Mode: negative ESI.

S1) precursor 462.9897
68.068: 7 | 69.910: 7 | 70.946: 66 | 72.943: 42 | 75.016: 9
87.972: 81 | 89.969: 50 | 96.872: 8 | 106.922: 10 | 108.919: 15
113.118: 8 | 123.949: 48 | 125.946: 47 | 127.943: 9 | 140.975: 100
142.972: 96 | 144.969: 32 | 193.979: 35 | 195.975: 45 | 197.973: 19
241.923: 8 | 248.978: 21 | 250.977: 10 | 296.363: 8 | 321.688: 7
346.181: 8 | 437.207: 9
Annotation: Likely inorganic or metal-containing ion. RT 3.0 min. Energy setting: 35.

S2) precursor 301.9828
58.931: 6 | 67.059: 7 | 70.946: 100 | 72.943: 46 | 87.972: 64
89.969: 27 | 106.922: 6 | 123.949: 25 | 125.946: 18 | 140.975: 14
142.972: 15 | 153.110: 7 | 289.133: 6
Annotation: Likely inorganic or metal-containing ion. RT 3.0 min. Energy setting: 35.

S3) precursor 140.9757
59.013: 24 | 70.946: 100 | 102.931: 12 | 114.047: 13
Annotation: Likely inorganic or metal-containing ion. RT 3.0 min. Energy setting: 35.

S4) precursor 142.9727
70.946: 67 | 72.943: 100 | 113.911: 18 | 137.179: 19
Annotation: Likely inorganic or metal-containing ion. RT 3.0 min. Energy setting: 35.

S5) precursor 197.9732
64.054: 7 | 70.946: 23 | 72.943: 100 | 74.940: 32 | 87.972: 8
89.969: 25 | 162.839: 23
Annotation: Likely inorganic or metal-containing ion. RT 3.0 min. Energy setting: 35.

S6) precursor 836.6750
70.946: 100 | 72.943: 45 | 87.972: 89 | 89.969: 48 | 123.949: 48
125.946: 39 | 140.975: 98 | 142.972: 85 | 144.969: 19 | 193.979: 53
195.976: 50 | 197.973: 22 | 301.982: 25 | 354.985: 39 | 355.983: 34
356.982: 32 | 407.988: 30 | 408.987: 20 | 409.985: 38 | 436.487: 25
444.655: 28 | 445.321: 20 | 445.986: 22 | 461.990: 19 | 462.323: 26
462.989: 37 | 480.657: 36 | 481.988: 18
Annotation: Likely multiply charged ion. This ion alone may not settle the call. The spectrum may be mixed. RT 3.0 min. Energy setting: 35.

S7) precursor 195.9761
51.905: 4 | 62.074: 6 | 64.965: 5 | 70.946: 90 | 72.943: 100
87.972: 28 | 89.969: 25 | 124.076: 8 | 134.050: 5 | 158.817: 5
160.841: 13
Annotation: Likely inorganic or metal-containing ion. RT 3.0 min. Energy setting: 35.

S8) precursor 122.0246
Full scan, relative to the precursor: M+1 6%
72.070: 49 | 78.034: 56 C5H4N- (CO2 lost) | 94.029: 56 C5H4NO- (CO lost) | 102.010: 51 | 122.024: 100 precursor
Annotation: Likely formula C6H5NO2 ([M-H]-, ion C6H4NO2-). RT 3.0 min. Energy setting: 35.
Possible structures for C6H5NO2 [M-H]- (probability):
Isonicotinic acid, O=C(O)c1ccncc1, p=26%
something else, p=74%

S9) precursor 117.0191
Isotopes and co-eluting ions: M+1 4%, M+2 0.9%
73.029: 100 C3H5O2- (CO2 lost) | 99.008: 7 C4H3O3- (H2O lost) | 117.019: 11 precursor
Annotation: [M-H]- of C4H6O4, probably Succinic acid, O=C(O)CCC(=O)O. RT 3.0 min. Energy setting: 35.
Possible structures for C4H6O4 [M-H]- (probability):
Succinic acid, O=C(O)CCC(=O)O, p=78%
something else, p=22%

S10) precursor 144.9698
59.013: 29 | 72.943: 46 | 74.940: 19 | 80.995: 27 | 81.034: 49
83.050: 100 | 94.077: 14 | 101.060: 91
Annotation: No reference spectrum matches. No formula scored well. The spectrum may be mixed. RT 3.0 min. Energy setting: 35.

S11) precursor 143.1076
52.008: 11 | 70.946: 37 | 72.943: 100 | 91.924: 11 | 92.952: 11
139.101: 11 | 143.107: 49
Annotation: Ion formula C8H15O2-; adduct and structure open. A better scan would help confirm this. Much of the strong signal is not assigned to this ion. The spectrum may be mixed. RT 3.1 min. Energy setting: 35.

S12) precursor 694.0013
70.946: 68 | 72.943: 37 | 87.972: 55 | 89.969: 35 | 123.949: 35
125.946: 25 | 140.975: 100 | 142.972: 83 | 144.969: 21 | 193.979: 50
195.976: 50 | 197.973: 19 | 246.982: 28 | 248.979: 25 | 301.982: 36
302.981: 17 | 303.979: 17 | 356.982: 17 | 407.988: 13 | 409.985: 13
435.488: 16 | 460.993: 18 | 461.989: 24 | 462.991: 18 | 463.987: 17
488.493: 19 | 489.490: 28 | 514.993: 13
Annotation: Likely inorganic or metal-containing ion. The spectrum may be mixed. RT 3.1 min. Energy setting: 35.

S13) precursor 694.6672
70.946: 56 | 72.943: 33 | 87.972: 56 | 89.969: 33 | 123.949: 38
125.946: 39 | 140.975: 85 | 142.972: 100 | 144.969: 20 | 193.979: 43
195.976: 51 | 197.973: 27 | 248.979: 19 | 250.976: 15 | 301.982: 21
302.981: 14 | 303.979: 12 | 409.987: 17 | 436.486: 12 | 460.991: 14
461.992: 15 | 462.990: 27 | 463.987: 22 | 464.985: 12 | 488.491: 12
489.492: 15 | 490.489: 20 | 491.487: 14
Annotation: Likely inorganic or metal-containing ion. The spectrum may be mixed. RT 3.1 min. Energy setting: 35.

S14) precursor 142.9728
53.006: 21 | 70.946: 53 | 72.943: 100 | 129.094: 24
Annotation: Likely inorganic or metal-containing ion. RT 3.1 min. Energy setting: 35.

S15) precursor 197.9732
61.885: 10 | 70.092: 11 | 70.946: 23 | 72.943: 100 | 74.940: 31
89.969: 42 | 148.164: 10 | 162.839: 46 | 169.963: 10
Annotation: Likely inorganic or metal-containing ion. RT 3.1 min. Energy setting: 35.

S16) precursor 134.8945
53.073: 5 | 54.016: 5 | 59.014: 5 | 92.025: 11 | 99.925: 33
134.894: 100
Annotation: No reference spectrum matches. No formula scored well. RT 3.1 min. Energy setting: 35.

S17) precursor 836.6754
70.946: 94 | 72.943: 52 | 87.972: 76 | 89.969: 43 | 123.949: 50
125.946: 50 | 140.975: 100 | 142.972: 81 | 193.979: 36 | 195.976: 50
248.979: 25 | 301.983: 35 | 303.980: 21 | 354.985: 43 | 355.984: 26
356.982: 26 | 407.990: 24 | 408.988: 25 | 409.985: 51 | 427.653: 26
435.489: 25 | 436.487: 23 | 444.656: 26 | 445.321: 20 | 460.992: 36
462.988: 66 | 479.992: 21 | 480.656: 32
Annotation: Likely multiply charged ion. This ion alone may not settle the call. The spectrum may be mixed. RT 3.1 min. Energy setting: 35.

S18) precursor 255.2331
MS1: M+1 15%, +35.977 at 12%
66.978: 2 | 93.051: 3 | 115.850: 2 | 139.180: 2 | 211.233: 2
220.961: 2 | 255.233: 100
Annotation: Ion formula probably C16H31O2-. RT 3.1 min. Energy setting: 35.

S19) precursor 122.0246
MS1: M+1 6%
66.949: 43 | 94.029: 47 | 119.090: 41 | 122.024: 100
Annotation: Ion formula probably C6H4NO2-. A better scan would help confirm this. RT 3.1 min. Energy setting: 35.

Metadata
Organism or sample type: Vibrio cholerae
Acquired on: Thermo Fusion Orbitrap
Study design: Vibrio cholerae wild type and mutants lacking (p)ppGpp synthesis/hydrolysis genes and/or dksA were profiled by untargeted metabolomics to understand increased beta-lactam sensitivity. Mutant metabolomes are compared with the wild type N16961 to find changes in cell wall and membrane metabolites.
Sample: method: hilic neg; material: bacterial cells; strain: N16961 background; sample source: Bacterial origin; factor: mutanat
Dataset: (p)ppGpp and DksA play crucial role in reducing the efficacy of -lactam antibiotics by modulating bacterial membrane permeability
